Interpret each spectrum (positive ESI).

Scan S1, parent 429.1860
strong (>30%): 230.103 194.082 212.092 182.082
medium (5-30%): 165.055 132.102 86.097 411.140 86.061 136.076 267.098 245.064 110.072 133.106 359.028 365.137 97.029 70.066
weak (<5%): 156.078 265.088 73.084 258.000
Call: Fragments with one fitting formula: 132.102 C6H14NO2+, 110.072 C5H8N3+, 97.029 C5H5O2+, 86.097 C5H12N+, 86.061 C4H8NO+, 70.066 C4H8N+. No formula scored well. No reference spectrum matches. RT = 3.6 min

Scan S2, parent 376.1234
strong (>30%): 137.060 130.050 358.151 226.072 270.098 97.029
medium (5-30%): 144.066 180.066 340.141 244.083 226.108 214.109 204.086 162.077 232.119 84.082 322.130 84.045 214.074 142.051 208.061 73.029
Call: Neutral losses: C5H8O4 to 244.083. Fragments with one fitting formula: 144.066 C6H10NO3+, 142.051 C6H8NO3+, 130.050 C5H8NO3+, 97.029 C5H5O2+, 84.082 C5H10N+, 84.045 C4H6NO+, 73.029 C3H5O2+. No formula scored well. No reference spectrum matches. RT = 3.6 min

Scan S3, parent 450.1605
strong (>30%): 126.056 [C6H8NO2+]
medium (5-30%): 108.045 [C6H6NO+] 85.029 [C4H5O2+] 450.157 [precursor] 288.109 [C12H18NO7+] 127.039 [C6H7O3+] 97.029 [C5H5O2+] 432.154 336.078 145.051 [C6H9O4+] 132.102 [C6H14NO2+] 270.096
weak (<5%): 366.129 222.035 182.082 [C9H12NO3+]
Call: Likely formula C18H27NO12 ([M+H]+, ion C18H28NO12+). RT = 3.6 min

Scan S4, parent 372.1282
strong (>30%): 354.118 372.132 [precursor] 336.110 [C16H18NO7+ loss of 2 H2O] 210.078 [C10H12NO4+] 222.077 [C11H12NO4+] 326.124 [C15H20NO7+ loss of CH2O2] 226.071 [C10H12NO5+]
medium (5-30%): 84.045 [C4H6NO+] 240.098 308.120 97.029 [C5H5O2+] 269.151 163.095 354.169 162.091 [C10H12NO+] 198.077 [C9H12NO4+] 70.066 [C4H8N+] 129.066 210.114 [C11H16NO3+] 84.081 [C5H10N+] 221.129 180.067 [C9H10NO3+]
Call: Likely formula C16H21NO9 ([M+H]+, ion C16H22NO9+). This scan alone may not settle the call. RT = 3.6 min

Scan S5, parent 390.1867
strong (>30%): 132.103 [C6H14NO2+] 86.097 [C5H12N+] 258.110 [C10H16N3O5+]
medium (5-30%): 372.124 126.056 [C6H8NO2+] 228.087 [C10H14NO5+] 84.045 [C4H6NO+] 182.082 [C9H12NO3+] 221.129 [C12H17N2O2+] 165.055 [C9H9O3+] 390.192 [precursor] 70.066 [C4H8N+] 130.050 [C5H8NO3+] 344.143 136.076 [C8H10NO+] 241.082 [C10H13N2O5+] 242.060 372.178 [C16H26N3O7+ loss of H2O] 324.156 [C15H22N3O5+ loss of CH6O3] 354.120 81.034 [C5H5O+] 210.076 [C10H12NO4+]
Call: Tentative composition C16H28N3O8+. RT = 3.6 min

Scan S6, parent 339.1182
strong (>30%): 339.119 [precursor]
medium (5-30%): 199.108 [C9H15N2O3+] 321.148 86.097 [C5H12N+] 132.102 [C6H14NO2+] 156.078 154.087 [C8H12NO2+] 140.035 [C6H6NO3+] 70.066 [C4H8N+] 275.140 84.081 [C5H10N+] 216.066 [C12H10NO3+] 284.072 110.072 155.090 81.034 [C5H5O+] 84.045 [C4H6NO+] 293.118 97.029 [C5H5O2+] 303.135 252.087 [C12H14NO5+ loss of C3H5NO2] 156.092
Call: Tentative composition C15H19N2O7+. RT = 3.6 min

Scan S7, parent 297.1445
strong (>30%): 136.076 [C8H10NO+] 280.119 [C14H18NO5+ loss of NH3] 297.146 [precursor] 196.993
medium (5-30%): 148.076 [C9H10NO+] 184.993 279.136 152.057 261.019 84.045 [C4H6NO+] 279.099 179.014 129.066 [C5H9N2O2+] 81.034 [C5H5O+] 137.046 153.060 97.029 [C5H5O2+] 127.039 [C6H7O3+] 70.066 [C4H8N+] 117.055 [C5H9O3+] 85.029 [C4H5O2+] 160.076 [C10H10NO+]
Call: Tentative composition C14H21N2O5+. RT = 3.6 min

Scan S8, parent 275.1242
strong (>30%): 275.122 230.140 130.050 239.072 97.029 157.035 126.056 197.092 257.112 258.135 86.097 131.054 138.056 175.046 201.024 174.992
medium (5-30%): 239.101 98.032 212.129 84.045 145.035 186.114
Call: Fragments with one fitting formula: 138.056 C7H8NO2+, 130.050 C5H8NO3+, 126.056 C6H8NO2+, 97.029 C5H5O2+, 86.097 C5H12N+, 84.045 C4H6NO+. Often a marker: 86.097 (leucine or isoleucine immonium), 84.045 (glutamate or glutamine fragment); isomers are possible. No formula scored well. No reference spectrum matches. RT = 3.6 min

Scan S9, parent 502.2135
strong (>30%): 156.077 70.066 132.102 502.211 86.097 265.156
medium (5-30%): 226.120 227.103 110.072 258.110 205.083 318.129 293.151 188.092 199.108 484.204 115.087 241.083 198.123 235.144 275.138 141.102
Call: Neutral losses: H2O to 484.204. Fragments with one fitting formula: 156.077 C6H10N3O2+, 132.102 C6H14NO2+, 115.087 C5H11N2O+, 110.072 C5H8N3+, 86.097 C5H12N+, 70.066 C4H8N+. Often a marker: 110.072 (histidine immonium), 86.097 (leucine or isoleucine immonium), 70.066 (proline immonium); isomers are possible. Candidate ion formulas, none certain: C20H32N5O10+ (score 0.18, explains 97%). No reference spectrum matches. RT = 3.6 min

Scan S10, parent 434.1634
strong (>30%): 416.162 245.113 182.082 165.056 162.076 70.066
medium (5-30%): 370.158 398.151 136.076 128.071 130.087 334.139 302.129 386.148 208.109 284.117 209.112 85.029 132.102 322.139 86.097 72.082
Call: Fragments with one fitting formula: 132.102 C6H14NO2+, 130.087 C6H12NO2+, 128.071 C6H10NO2+, 86.097 C5H12N+, 85.029 C4H5O2+, 72.082 C4H10N+, 70.066 C4H8N+. Often a marker: 86.097 (leucine or isoleucine immonium), 70.066 (proline immonium); isomers are possible. No formula scored well. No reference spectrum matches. RT = 3.6 min

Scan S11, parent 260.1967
strong (>30%): 84.082 [C5H10N+] 147.077 [C5H11N2O3+] 86.097 [C5H12N+]
medium (5-30%): 129.103 [C6H13N2O+] 260.197 [precursor] 243.171 [C12H23N2O3+ loss of NH3] 130.050 [C5H8NO3+] 147.113 [C6H15N2O2+] 84.045 [C4H6NO+] 81.034 [C5H5O+] 242.105 144.103 [C7H14NO2+] 85.048 101.108 [C5H13N2+] 116.071 [C5H10NO2+] 214.108 224.094
weak (<5%): 242.141 130.087 [C6H12NO2+]
Call: [M+H]+ of C12H25N3O3; probably H-Lys-Leu-OH, CC(C)CC(NC(=O)C(N)CCCCN)C(=O)O or a near isomer. RT = 3.6 min.
Structure candidates for C12H25N3O3 [M+H]+, most likely first: 0.09 Lysyl-Isoleucine, CCC(C)C(NC(=O)C(N)CCCCN)C(=O)O; 0.05 isoleucyl-lysine, CCC(C)C(N)C(=O)NC(CCCCN)C(=O)O; 0.05 H-Lys-Leu-OH, CC(C)CC(NC(=O)C(N)CCCCN)C(=O)O; 0.03 6-amino-2-(2-aminohexanoylamino)hexanoic acid, CCCCC(N)C(=O)NC(CCCCN)C(=O)O; 0.78 not listed

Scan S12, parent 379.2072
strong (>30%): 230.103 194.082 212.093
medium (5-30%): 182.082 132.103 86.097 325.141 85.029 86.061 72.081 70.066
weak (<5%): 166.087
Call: Fragments with one fitting formula: 132.103 C6H14NO2+, 86.097 C5H12N+, 86.061 C4H8NO+, 85.029 C4H5O2+, 72.081 C4H10N+, 70.066 C4H8N+. Candidate ion formulas, none certain: C16H31N2O8+ (score 0.37, explains 84%). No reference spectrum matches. RT = 3.6 min

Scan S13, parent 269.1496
strong (>30%): 269.151 [precursor] 224.092 [C11H14NO4+ loss of C2H7N] 252.087 183.113 [C9H15N2O2+ loss of C4H6O2] 87.045 [C4H7O2+]
medium (5-30%): 180.064 165.055 [C9H9O3+] 110.072 165.103 [C9H13N2O+] 227.080 70.066 [C4H8N+] 196.993 223.079 251.104 123.045 [C7H7O2+] 156.077 210.075 194.082 [C10H12NO3+ loss of C3H9NO]
weak (<5%): 147.044 [C9H7O2+] 136.039 [C7H6NO2+] 178.087 [C10H12NO2+ loss of C3H9NO2] 251.150
Call: Tentative composition C13H21N2O4+. RT = 3.6 min

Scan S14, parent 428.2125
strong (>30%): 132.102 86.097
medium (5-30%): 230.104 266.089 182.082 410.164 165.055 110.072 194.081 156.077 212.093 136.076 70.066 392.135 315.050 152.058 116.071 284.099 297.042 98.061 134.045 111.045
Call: Fragments with one fitting formula: 156.077 C6H10N3O2+, 136.076 C8H10NO+, 132.102 C6H14NO2+, 116.071 C5H10NO2+, 111.045 C6H7O2+, 110.072 C5H8N3+, 86.097 C5H12N+, 70.066 C4H8N+. Often a marker: 86.097 (leucine or isoleucine immonium); isomers are possible. No formula scored well. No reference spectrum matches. RT = 3.6 min

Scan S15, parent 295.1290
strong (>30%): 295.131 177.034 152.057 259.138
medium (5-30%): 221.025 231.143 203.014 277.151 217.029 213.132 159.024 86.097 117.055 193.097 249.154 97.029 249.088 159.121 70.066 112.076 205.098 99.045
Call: Tentative composition C14H19N2O5+. This ion alone may not settle the call. RT = 3.6 min

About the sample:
Source given for the study: cereal vinegar sediment (food)
Mass spectrometer: Q Exactive HF-X
Study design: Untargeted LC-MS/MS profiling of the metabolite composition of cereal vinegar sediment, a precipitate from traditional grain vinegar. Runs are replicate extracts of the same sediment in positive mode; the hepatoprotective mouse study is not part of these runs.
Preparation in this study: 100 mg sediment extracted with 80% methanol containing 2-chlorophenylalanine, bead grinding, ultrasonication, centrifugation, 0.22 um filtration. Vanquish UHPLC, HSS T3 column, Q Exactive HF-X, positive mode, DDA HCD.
Sample: method: positive mode, HSS T3, Q Exactive HF-X; extract: 80% methanol; material: cereal vinegar sediment
Project: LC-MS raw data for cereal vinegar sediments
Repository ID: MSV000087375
